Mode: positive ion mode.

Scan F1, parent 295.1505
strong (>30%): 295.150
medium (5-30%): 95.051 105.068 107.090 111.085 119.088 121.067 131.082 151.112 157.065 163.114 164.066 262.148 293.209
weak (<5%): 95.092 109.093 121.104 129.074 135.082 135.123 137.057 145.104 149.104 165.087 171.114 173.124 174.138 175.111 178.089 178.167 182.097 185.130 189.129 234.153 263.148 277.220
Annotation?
The ion is C14H24NaO5+. This ion alone may not settle the call. Retention time: 5.0 min.

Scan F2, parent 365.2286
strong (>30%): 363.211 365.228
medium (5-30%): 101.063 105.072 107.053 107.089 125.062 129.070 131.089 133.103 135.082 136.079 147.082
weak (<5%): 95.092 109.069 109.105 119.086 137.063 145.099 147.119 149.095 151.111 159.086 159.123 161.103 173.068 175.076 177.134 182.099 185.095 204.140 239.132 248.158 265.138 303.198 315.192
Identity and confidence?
Ion formula probably C21H33O5+. This spectrum alone may not be enough to confirm it. Retention time: 5.3 min.

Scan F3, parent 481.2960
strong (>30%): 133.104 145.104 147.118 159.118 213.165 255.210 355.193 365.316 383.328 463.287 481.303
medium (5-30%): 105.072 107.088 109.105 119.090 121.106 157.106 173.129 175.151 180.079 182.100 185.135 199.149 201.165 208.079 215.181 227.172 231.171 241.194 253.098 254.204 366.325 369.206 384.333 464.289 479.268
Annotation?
C27H45O5S+; most likely C27H48O7S as [M+H-2H2O]+. No structure assigned. Likely class: Steroids and steroid derivatives. Confidence 0.90. Retention time: 5.4 min.
Peaks:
m/z 105.072 C5H13S+
m/z 119.090 C6H15S+
m/z 133.104 C7H17S+
m/z 145.104 C8H17S+
m/z 147.118 C11H15+
m/z 175.151 C10H23S+
m/z 185.135 C11H21S+
m/z 241.194 C18H25+
m/z 255.210 C19H27+
m/z 355.193 C19H31O4S+ loss of C8H14O
m/z 369.206 C20H33O4S+ loss of C7H12O
m/z 383.328 C27H43O+ loss of H2O4S
m/z 463.287 C27H43O4S+ loss of H2O
m/z 481.303 precursor
Candidates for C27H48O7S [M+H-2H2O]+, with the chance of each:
CC(CCCC(C)C1CCC2C3C(O)CC4CC(O)CCC4(C)C3CC(O)C12C)COS(=O)(=O)O (in silico), p=0.10
none of these, p=0.90

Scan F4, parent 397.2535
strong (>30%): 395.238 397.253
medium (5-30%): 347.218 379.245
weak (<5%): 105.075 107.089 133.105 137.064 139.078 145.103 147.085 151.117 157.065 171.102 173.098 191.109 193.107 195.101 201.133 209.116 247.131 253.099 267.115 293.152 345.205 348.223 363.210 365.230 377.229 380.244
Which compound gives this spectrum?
Ion formula probably C20H38NaO6+. This scan alone may not settle the call. Retention time: 5.5 min.

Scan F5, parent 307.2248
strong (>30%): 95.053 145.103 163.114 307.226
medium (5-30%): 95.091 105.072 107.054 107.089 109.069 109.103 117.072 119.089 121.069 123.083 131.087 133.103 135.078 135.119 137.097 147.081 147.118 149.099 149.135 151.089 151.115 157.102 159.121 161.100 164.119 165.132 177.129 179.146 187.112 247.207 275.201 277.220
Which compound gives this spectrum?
Ion formula probably C19H31O3+. Much of the strong signal is not assigned to this ion. Retention time: 5.5 min.

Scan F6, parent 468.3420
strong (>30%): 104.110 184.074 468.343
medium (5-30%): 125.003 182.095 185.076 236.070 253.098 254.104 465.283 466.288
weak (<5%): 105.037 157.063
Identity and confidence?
C23H51NO6P+; most likely C23H50NO6P as [M+H]+. No structure assigned. Retention time: 5.7 min.

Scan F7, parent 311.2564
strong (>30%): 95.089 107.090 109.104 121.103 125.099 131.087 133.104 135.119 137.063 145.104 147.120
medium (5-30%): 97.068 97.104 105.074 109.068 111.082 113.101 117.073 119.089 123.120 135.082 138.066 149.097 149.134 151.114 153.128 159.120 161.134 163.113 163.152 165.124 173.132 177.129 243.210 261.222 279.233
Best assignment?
Ion formula probably C19H35O3+. Much of the strong signal is not assigned to this ion. Retention time: 5.7 min.

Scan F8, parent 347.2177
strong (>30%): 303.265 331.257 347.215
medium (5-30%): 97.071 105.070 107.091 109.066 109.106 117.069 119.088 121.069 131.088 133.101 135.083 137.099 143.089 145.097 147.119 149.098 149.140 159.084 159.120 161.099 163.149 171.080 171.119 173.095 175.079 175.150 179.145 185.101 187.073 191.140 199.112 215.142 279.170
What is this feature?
By mass alone: 163.149 C12H19+, 149.140 C5H17N4O+, 109.066 C7H9O+. No confident formula. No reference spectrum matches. Retention time: 5.8 min.

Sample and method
Source given for the study: animalia
Acquired on: maXis
Preparation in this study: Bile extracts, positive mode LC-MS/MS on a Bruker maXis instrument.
Material: bile
Method: positive mode LC-MS/MS, maXis
Title: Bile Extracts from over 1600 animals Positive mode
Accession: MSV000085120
